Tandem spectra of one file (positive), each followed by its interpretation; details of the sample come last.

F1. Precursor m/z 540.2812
318.208;999
98.060;762 (C5H8NO+)
208.134;272 (C12H18NO2+)
143.071;245 (C7H11O3+)
154.086;242 (C8H12NO2+)
110.097;168 (C7H12N+)
128.107;158 (C7H14NO+)
268.156;156
99.044;145 (C5H7O2+)
145.101;129 (C11H13+)
93.070;90 (C7H9+)
159.118;89 (C12H15+)
107.086;88 (C8H11+)
150.092;84 (C9H12NO+)
121.101;83 (C9H13+)
252.159;80 (C14H22NO3+)
133.101;77 (C10H13+)
211.096;74 (C11H15O4+)
95.049;70 (C6H7O+)
462.250;66 (C25H36NO7+ loss of C2H6O3)
111.080;64 (C7H11O+)
119.085;63 (C9H11+)
81.070;60 (C6H9+)
105.070;58 (C8H9+)
127.039;56 (C6H7O3+)
152.108;56 (C9H14NO+)
81.034;54 (C5H5O+)
136.076;54 (C8H10NO+)
180.138;53 (C11H18NO+)
97.065;50 (C6H9O+)
226.146;46
95.086;44 (C7H11+)
124.076;44 (C7H10NO+)
292.192;44
236.985;44
147.081;44 (C10H11O+)
-> Tentative composition C27H42NO10+. Confidence 0.83. Eluted at 6.4 min.

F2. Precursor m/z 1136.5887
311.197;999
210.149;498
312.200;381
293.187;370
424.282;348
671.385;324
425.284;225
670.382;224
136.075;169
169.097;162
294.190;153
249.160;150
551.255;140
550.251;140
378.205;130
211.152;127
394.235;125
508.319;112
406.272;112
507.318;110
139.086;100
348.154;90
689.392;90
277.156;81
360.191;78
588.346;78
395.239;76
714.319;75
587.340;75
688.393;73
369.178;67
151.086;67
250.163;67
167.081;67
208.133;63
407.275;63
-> Tentative composition C54H90NO24+. Eluted at 6.4 min.

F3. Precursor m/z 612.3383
554.325;999
462.277;847 (C30H38O4+•)
98.060;682 (C5H8NO+)
261.135;542 (C15H19NO3+•)
154.086;406 (C8H12NO2+)
444.267;313 (C30H36O3+•)
183.149;258
211.145;243
400.278;232 (C29H36O+•)
317.231;208 (C17H33O5+)
289.131;202 (C16H19NO4+•)
461.276;197 (C23H41O9+)
318.235;196 (C24H30+•)
155.090;195
460.274;191 (C19H42NO11+)
268.155;175 (C14H22NO4+)
316.229;172
99.063;167
208.134;165 (C12H18NO2+)
326.208;160 (C18H30O5+•)
110.096;146 (C7H12N+)
128.107;143 (C7H14NO+)
99.044;130 (C5H7O2+)
443.265;130 (C23H39O8+)
269.159;128 (C11H25O7+)
442.262;127 (C19H40NO10+)
209.137;120
504.290;115 (C25H44O10+•)
81.033;111 (C5H5O+)
150.091;106 (C9H12NO+)
553.325;104 (C29H47NO9+•)
522.298;91
270.161;88
398.273;86
180.139;80 (C11H18NO+)
399.274;78 (C22H39O6+)
-> The ion is C31H50NO11+. This scan alone may not settle the call. Confidence 0.94. Eluted at 6.5 min.

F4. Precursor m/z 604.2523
446.254;999 (C25H36NO6+)
428.244;564 (C25H34NO5+)
98.060;372 (C5H8NO+)
332.222;316 (C20H30NO3+)
154.086;195 (C8H12NO2+)
318.206;191 (C19H28NO3+)
544.233;182 (C25H39NO10P+ loss of C2H4O2)
208.133;173 (C12H18NO2+)
268.155;139 (C14H22NO4+)
128.107;107 (C7H14NO+)
110.096;85 (C7H12N+)
99.044;83 (C5H7O2+)
410.234;70 (C25H32NO4+)
464.264;65 (C25H38NO7+)
488.262;65
180.138;53 (C11H18NO+)
171.116;49 (C13H15+)
470.188;46
150.091;44 (C9H12NO+)
107.085;44 (C8H11+)
119.085;43 (C9H11+)
157.102;43 (C12H13+)
81.070;39
133.101;38
390.229;38
159.117;37
136.076;37
374.236;33
330.207;33
146.019;33
95.049;32
147.117;31
312.196;31
95.085;31
81.033;31
131.085;30
-> Tentative composition C27H43NO12P+. Confidence 0.51. Eluted at 6.3 min.

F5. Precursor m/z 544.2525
246.147;999 (C13H21NNaO2+)
206.079;913 (C9H13NNaO3+)
202.120;385 (C11H17NNaO+)
468.235;318 (C25H35NNaO6+ loss of C2H4O3)
329.136;276 (C17H22NaO5+)
262.142;188 (C13H21NNaO3+)
386.194;175 (C20H29NNaO5+)
484.230;171 (C25H35NNaO7+ loss of C2H4O2)
220.095;144 (C10H15NNaO3+)
304.152;143 (C15H23NNaO4+)
305.160;138 (C14H25O7+)
466.220;128 (C25H33NNaO6+ loss of C2H6O3)
134.058;126 (C6H9NNaO+)
98.060;121 (C5H8NO+)
334.163;112 (C16H25NNaO5+)
326.173;105 (C18H25NNaO3+)
274.142;96 (C14H21NNaO3+)
245.139;94 (C12H21O5+)
160.073;88 (C8H11NNaO+)
234.111;62 (C11H17NNaO3+)
252.159;58 (C14H22NO3+)
248.090;56 (C11H15NNaO4+)
162.089;54 (C8H13NNaO+)
261.133;48 (C12H21O6+)
221.103;47
208.133;46 (C12H18NO2+)
424.211;44
132.042;44 (C6H7NNaO+)
146.058;42 (C7H9NNaO+)
232.095;37
318.168;34
290.138;34
232.131;33
154.086;31
176.105;29
411.241;29
-> Tentative composition C27H39NNaO9+. Confidence 0.53. Eluted at 6.5 min.

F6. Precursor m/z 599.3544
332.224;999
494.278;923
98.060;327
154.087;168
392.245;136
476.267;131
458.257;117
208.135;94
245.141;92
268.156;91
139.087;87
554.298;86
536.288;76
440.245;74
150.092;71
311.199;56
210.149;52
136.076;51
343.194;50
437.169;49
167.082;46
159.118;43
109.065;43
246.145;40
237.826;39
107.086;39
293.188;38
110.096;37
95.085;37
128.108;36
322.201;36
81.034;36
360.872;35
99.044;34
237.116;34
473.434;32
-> Fragments with one fitting formula: 154.087 C8H12NO2+, 150.092 C9H12NO+, 139.087 C7H11N2O+, 136.076 C8H10NO+, 98.060 C5H8NO+. Eluted at 6.4 min.

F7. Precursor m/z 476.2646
416.244;999 (C24H34NO5+ loss of C2H4O2)
98.060;822 (C5H8NO+)
154.086;369 (C8H12NO2+)
110.096;308 (C7H12N+)
128.107;300 (C7H14NO+)
342.207;245 (C21H28NO3+)
159.117;225 (C12H15+)
180.139;213 (C11H18NO+)
227.144;180 (C16H19O+)
145.101;167 (C11H13+)
208.134;155 (C12H18NO2+)
173.096;146 (C12H13O+)
398.233;128 (C24H32NO4+ loss of C2H6O3)
99.044;126 (C5H7O2+)
187.112;112 (C13H15O+)
119.086;104 (C9H11+)
157.101;93 (C12H13+)
133.065;93 (C9H9O+)
244.170;91 (C16H22NO+)
136.076;89 (C8H10NO+)
69.070;89 (C5H9+)
199.148;88 (C15H19+)
185.133;86 (C14H17+)
105.070;84 (C8H9+)
107.086;77 (C8H11+)
93.070;73 (C7H9+)
81.034;68 (C5H5O+)
147.080;65 (C10H11O+)
185.096;65 (C13H13O+)
152.107;63 (C9H14NO+)
147.117;58 (C11H15+)
74.060;58 (C3H8NO+)
314.212;58 (C20H28NO2+)
173.133;57 (C13H17+)
121.065;54 (C8H9O+)
131.086;53 (C10H11+)
-> Ion C26H38NO7+, likely [M+H]+ of C26H37NO7; structure open. Confidence 0.84. Eluted at 6.4 min.

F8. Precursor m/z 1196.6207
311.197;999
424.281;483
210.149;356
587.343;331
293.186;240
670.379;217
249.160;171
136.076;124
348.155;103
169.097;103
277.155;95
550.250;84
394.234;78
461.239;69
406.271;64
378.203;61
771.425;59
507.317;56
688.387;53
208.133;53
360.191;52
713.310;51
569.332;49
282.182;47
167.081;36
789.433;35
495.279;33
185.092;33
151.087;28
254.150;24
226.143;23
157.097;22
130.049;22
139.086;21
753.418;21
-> Fragments with one fitting formula: 169.097 C8H13N2O2+, 136.076 C8H10NO+. Eluted at 6.4 min.

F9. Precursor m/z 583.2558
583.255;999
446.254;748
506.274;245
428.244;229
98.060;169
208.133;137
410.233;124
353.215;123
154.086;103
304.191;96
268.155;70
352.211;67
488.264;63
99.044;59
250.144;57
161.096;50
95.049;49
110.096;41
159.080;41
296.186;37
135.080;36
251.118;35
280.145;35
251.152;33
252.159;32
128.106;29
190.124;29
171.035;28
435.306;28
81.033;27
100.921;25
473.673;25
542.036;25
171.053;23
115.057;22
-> Fragments with one fitting formula: 110.096 C7H12N+, 95.049 C6H7O+. Eluted at 6.3 min.

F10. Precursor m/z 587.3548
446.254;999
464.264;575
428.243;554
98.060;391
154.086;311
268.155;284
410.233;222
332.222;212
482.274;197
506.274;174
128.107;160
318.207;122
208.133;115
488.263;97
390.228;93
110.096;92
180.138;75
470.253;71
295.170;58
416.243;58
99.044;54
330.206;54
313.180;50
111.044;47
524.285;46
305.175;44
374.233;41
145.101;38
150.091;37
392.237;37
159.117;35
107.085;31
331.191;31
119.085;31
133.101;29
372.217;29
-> Fragments with one fitting formula: 154.086 C8H12NO2+, 128.107 C7H14NO+, 110.096 C7H12N+, 99.044 C5H7O2+, 98.060 C5H8NO+. Eluted at 6.4 min.

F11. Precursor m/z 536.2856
476.265;999 (C26H38NO7+ loss of C2H4O2)
98.060;990 (C5H8NO+)
154.086;556 (C8H12NO2+)
458.253;321 (C26H36NO6+ loss of C2H6O3)
128.107;278 (C7H14NO+)
268.154;272 (C14H22NO4+)
99.044;270 (C5H7O2+)
208.133;233 (C12H18NO2+)
110.096;223 (C7H12N+)
536.287;193 (precursor)
145.101;152 (C11H13+)
180.138;147 (C11H18NO+)
150.091;144 (C9H12NO+)
159.116;137 (C12H15+)
107.085;137 (C8H11+)
440.243;116 (C26H34NO5+ loss of C2H8O4)
157.101;114 (C12H13+)
446.254;114 (C25H36NO6+ loss of C3H6O3)
444.238;113 (C25H34NO6+ loss of C3H8O3)
518.276;111 (C28H40NO8+ loss of H2O)
185.132;104 (C14H17+)
136.075;102 (C8H10NO+)
81.033;95 (C5H5O+)
360.217;90 (C21H30NO4+)
173.132;88 (C13H17+)
126.091;87 (C7H12NO+)
343.190;85 (C21H27O4+)
131.085;83 (C10H11+)
147.117;80 (C11H15+)
162.091;78 (C10H12NO+)
109.064;77 (C7H9O+)
119.086;77 (C9H11+)
95.086;74 (C7H11+)
105.070;73 (C8H9+)
396.248;71
325.180;71 (C21H25O3+)
-> Tentatively Thailanstatin A, CC(=O)OC(C)C=CC(=O)NC1CC(C)C(CC=C(C)C=CC2OC(CC(=O)O)CC3(CO3)C2O)OC1C or a related isomer (C28H41NO9, [M+H]+). Confidence 0.51. Eluted at 6.3 min.
Chance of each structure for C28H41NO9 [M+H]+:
  Thailanstatin A, CC(=O)OC(C)C=CC(=O)NC1CC(C)C(CC=C(C)C=CC2OC(CC(=O)O)CC3(CO3)C2O)OC1C, p=0.34
  something else, p=0.66

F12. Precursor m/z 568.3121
98.060;999 (C5H8NO+)
268.156;968
294.172;962
154.087;829 (C8H12NO2+)
409.251;752
476.266;726 (C26H38NO7+ loss of C3H8O3)
208.134;541 (C12H18NO2+)
427.261;468
330.208;393 (C20H28NO3+)
110.096;374 (C7H12N+)
128.107;350 (C7H14NO+)
99.044;341 (C5H7O2+)
445.271;286
458.257;277
175.076;235 (C11H11O2+)
234.150;227
432.277;225
173.133;184 (C13H17+)
176.079;167
136.076;158 (C8H10NO+)
180.139;155 (C11H18NO+)
159.117;146 (C12H15+)
150.092;144 (C9H12NO+)
197.133;143 (C15H17+)
157.101;142 (C12H13+)
332.223;139 (C20H30NO3+)
252.160;125 (C14H22NO3+)
306.208;120
348.219;118
154.123;117 (C9H16NO+)
93.070;114 (C7H9+)
508.283;112
145.102;112 (C11H13+)
380.212;108
81.033;106 (C5H5O+)
126.091;103 (C7H12NO+)
-> Ion C29H46NO10+, likely [M+H]+ of C29H45NO10; structure open. Confidence 0.80. Eluted at 6.5 min.

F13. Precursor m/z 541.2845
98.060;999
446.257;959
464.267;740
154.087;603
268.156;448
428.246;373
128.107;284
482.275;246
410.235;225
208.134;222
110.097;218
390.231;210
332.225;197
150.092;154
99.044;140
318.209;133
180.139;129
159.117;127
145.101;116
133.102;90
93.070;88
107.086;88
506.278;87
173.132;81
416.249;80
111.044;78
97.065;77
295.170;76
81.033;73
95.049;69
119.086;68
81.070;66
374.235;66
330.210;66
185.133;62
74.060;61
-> Fragments with one fitting formula: 173.132 C13H17+, 159.117 C12H15+, 154.087 C8H12NO2+, 150.092 C9H12NO+, 145.101 C11H13+, 133.102 C10H13+, 128.107 C7H14NO+, 119.086 C9H11+, 111.044 C6H7O2+, 110.097 C7H12N+, 107.086 C8H11+, 99.044 C5H7O2+, 98.060 C5H8NO+, 97.065 C6H9O+, 95.049 C6H7O+, 93.070 C7H9+, 81.070 C6H9+, 81.033 C5H5O+, 74.060 C3H8NO+. Eluted at 6.3 min.

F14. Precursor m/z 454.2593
128.107;999 (C7H14NO+)
98.060;882 (C5H8NO+)
110.096;808 (C7H12N+)
154.086;785 (C8H12NO2+)
394.236;605 (C25H32NO3+ loss of C2H4O2)
208.133;516 (C12H18NO2+)
109.065;488 (C7H9O+)
297.186;485 (C20H25O2+)
99.044;454 (C5H7O2+)
185.096;392 (C13H13O+)
314.212;314 (C20H28NO2+)
268.155;306 (C14H22NO4+)
173.096;287 (C12H13O+)
225.128;279 (C16H17O+)
279.175;218 (C20H23O+)
239.144;204 (C17H19O+)
221.133;202 (C17H17+)
126.092;190 (C7H12NO+)
74.060;184 (C3H8NO+)
454.258;181 (precursor)
180.139;175 (C11H18NO+)
227.144;168 (C16H19O+)
157.101;158 (C12H13+)
253.159;146 (C18H21O+)
69.070;146 (C5H9+)
81.034;134 (C5H5O+)
97.065;127 (C6H9O+)
197.097;120 (C14H13O+)
183.117;118 (C14H15+)
170.118;107 (C9H16NO2+)
376.224;107 (C22H32O5+•)
159.081;105 (C11H11O+)
95.049;102 (C6H7O+)
143.086;101 (C11H11+)
145.101;100 (C11H13+)
199.112;98 (C14H15O+)
-> Tentatively C=C1CC2(CO2)C(O)C(C=CC(C)=CCC2OC(C)C(NC(=O)C=CC(C)OC(C)=O)CC2C)O1 or a related isomer (C27H39NO7, [M+H-2H2O]+). Confidence 0.51. Eluted at 6.4 min.
Chance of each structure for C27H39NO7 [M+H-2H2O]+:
  C=C1CC2(CO2)C(O)C(C=CC(C)=CCC2OC(C)C(NC(=O)C=CC(C)OC(C)=O)CC2C)O1, p=0.32
  something else, p=0.68

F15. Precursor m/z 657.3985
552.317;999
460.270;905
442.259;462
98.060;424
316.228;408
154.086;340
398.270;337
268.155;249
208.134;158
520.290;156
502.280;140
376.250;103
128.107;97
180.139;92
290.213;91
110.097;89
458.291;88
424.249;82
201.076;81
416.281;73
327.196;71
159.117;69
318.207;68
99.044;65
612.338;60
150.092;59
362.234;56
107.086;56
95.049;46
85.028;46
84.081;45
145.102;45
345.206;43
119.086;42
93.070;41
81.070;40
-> Fragments with one fitting formula: 159.117 C12H15+, 154.086 C8H12NO2+, 150.092 C9H12NO+, 128.107 C7H14NO+, 110.097 C7H12N+, 107.086 C8H11+, 99.044 C5H7O2+, 98.060 C5H8NO+. Eluted at 6.5 min.

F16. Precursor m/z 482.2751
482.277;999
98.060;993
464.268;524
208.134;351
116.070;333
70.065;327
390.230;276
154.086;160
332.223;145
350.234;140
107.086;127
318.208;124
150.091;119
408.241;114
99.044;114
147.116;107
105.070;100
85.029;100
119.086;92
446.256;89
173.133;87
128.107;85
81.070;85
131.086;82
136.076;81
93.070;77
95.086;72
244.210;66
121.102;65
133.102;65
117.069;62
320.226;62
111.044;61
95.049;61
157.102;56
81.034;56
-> Fragments with one fitting formula: 173.133 C13H17+, 157.102 C12H13+, 154.086 C8H12NO2+, 147.116 C11H15+, 136.076 C8H10NO+, 133.102 C10H13+, 131.086 C10H11+, 128.107 C7H14NO+, 121.102 C9H13+, 119.086 C9H11+, 116.070 C5H10NO2+, 111.044 C6H7O2+, 107.086 C8H11+, 105.070 C8H9+, 99.044 C5H7O2+, 98.060 C5H8NO+, 95.086 C7H11+, 93.070 C7H9+, 85.029 C4H5O2+, 81.070 C6H9+, 81.034 C5H5O+, 70.065 C4H8N+. Possible markers: 70.065 (proline immonium). Eluted at 6.4 min.

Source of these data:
Sample origin: Burkholderia
MS platform: Orbitrap ID-X
Preparation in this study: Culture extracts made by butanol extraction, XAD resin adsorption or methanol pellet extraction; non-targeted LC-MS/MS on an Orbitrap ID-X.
This injection: method: Orbitrap ID-X LC-MS/MS; medium: M9; extract: butanol
Dataset: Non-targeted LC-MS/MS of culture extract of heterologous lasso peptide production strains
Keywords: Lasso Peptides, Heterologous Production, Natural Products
